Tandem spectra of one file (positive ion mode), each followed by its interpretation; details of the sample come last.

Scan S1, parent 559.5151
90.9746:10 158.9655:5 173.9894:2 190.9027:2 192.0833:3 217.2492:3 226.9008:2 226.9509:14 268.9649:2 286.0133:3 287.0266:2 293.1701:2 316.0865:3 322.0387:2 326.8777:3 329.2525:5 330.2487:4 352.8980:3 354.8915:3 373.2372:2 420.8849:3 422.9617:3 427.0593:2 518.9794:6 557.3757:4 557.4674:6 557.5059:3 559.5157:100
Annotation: Tentative composition C34H68N2NaO2+. Another ion of the same compound would help confirm this. RT = 10.3 min

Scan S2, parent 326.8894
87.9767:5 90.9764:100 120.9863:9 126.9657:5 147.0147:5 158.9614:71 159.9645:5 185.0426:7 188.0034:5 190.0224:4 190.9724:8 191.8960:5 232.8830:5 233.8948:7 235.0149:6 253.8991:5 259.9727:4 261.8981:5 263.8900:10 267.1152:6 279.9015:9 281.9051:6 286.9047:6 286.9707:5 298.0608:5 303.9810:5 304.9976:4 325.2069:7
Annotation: Reads as inorganic or metal-containing ion. Estimated probability 0.80. RT = 10.3 min

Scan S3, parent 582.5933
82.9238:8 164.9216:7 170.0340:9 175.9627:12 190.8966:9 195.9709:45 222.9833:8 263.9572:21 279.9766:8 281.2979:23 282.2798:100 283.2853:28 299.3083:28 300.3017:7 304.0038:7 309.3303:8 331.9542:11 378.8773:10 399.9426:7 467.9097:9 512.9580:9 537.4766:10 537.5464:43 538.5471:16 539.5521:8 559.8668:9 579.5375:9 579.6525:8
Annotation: Tentative composition C36H76N3O2+. This scan alone may not settle the call. RT = 10.4 min

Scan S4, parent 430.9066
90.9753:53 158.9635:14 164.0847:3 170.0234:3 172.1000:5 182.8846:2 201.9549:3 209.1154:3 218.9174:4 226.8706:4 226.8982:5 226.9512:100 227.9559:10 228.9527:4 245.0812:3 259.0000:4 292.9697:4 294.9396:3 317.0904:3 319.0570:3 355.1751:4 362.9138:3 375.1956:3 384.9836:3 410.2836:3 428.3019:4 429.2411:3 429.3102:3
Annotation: Reads as inorganic or metal-containing ion. Estimated probability 0.80. RT = 10.2 min

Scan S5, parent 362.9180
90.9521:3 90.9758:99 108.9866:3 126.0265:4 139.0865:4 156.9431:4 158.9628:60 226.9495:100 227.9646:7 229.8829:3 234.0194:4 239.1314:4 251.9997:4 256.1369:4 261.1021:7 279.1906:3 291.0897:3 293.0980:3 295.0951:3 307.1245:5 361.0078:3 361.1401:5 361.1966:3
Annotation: Reads as inorganic or metal-containing ion. Estimated probability 0.80. RT = 10.3 min

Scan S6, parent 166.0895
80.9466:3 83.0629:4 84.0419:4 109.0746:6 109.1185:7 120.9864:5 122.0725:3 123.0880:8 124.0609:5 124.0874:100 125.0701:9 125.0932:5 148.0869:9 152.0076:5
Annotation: Unknown. RT = 10.4 min

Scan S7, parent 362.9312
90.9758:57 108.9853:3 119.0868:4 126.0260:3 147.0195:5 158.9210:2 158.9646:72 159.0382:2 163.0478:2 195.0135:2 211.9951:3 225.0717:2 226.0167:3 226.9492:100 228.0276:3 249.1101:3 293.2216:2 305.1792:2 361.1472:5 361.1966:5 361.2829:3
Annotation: Reads as inorganic or metal-containing ion. Estimated probability 0.80. RT = 10.3 min

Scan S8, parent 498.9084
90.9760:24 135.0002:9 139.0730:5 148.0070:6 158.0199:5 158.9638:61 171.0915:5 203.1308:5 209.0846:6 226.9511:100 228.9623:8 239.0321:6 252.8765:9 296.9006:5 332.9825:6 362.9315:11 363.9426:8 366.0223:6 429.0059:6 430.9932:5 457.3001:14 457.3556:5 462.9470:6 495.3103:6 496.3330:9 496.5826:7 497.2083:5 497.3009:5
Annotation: Reads as inorganic or metal-containing ion. This scan alone may not settle the call. Estimated probability 0.67. RT = 10.1 min

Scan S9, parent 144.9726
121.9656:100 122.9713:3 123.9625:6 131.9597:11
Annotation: Reads as inorganic or metal-containing ion. Estimated probability 0.80. RT = 10.0 min

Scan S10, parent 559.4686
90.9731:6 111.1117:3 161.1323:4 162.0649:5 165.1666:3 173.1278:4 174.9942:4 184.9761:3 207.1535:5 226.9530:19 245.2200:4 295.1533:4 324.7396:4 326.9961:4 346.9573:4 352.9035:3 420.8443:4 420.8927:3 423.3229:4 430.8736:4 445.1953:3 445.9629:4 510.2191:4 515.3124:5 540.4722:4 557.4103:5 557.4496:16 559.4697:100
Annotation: Tentative composition C34H64NaO4+. Another ion of the same compound would help confirm this. RT = 10.2 min

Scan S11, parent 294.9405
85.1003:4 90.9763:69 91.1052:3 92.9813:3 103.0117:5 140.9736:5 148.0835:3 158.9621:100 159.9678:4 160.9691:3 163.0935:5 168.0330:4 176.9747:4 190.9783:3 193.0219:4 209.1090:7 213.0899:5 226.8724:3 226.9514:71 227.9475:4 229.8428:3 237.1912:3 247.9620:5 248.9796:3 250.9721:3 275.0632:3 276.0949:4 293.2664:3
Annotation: Probably not a sample metabolite as such: salt cluster ion, C4O4F6Na3+. Estimated probability 0.97. RT = 10.2 min

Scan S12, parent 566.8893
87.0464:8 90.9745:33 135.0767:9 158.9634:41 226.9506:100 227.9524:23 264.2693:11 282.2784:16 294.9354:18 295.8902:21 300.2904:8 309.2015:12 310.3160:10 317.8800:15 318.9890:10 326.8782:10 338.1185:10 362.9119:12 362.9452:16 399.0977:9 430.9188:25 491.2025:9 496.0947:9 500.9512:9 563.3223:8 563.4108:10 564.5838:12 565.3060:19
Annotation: Reads as inorganic or metal-containing ion. This scan alone may not settle the call. Estimated probability 0.78. RT = 10.2 min

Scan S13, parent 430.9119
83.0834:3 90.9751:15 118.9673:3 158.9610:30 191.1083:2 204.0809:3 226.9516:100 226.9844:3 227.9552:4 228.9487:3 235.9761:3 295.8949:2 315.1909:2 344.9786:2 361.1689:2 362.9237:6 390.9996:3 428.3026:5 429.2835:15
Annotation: Reads as inorganic or metal-containing ion. Estimated probability 0.80. RT = 10.2 min

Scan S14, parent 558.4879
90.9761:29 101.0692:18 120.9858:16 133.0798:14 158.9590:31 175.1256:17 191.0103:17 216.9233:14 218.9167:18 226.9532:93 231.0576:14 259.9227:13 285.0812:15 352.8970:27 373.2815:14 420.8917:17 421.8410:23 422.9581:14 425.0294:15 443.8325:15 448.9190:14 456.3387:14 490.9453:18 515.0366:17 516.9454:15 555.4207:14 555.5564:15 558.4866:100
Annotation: Tentative composition C36H64NO3+. This scan alone may not settle the call. Some main peaks are unassigned, so the spectrum may be mixed. RT = 10.2 min

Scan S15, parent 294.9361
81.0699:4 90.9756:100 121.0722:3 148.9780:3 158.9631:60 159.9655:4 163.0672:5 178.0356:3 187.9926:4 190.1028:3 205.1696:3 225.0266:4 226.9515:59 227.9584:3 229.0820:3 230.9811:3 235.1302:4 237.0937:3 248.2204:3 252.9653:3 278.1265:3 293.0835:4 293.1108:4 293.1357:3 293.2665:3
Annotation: Reads as inorganic or metal-containing ion. Estimated probability 0.80. RT = 10.3 min

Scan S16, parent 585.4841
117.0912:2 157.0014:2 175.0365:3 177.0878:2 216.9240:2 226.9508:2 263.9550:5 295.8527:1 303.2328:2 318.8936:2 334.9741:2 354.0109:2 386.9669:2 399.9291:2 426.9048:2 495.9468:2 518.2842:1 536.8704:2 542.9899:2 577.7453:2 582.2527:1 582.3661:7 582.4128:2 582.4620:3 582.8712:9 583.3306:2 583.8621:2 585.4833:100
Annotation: Tentative composition C36H66NaO4+. This scan alone may not settle the call. RT = 10.1 min

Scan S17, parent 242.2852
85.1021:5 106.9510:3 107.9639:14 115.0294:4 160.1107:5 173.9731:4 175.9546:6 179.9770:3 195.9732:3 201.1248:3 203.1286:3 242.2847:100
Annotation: Tentative composition C16H36N+. This scan alone may not settle the call. RT = 10.4 min

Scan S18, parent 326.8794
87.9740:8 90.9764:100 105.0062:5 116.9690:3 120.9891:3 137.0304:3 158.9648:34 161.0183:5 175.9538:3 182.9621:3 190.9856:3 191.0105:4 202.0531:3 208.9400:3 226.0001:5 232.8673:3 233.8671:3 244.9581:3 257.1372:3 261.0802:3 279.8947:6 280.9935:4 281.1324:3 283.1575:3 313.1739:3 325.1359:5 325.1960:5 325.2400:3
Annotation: Probably not a sample metabolite as such: salt cluster ion, C2H6O6Cl2Na4K+. Estimated probability 0.97. RT = 10.3 min

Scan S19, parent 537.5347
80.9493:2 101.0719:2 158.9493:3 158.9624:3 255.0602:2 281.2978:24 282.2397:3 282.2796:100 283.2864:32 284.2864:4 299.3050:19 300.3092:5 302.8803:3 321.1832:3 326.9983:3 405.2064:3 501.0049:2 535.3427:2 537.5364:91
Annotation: The ion is C34H69N2O2+. This scan alone may not settle the call. RT = 10.4 min

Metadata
Sample origin: Homo sapiens
Acquired on: impact
Material: feces
Method: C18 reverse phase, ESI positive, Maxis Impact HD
Extract: ethanol-water (9:1)
Time: day 2
Clinical group: healthy
Project: Malawi Legume Study
Keywords: Stool, metabolomics
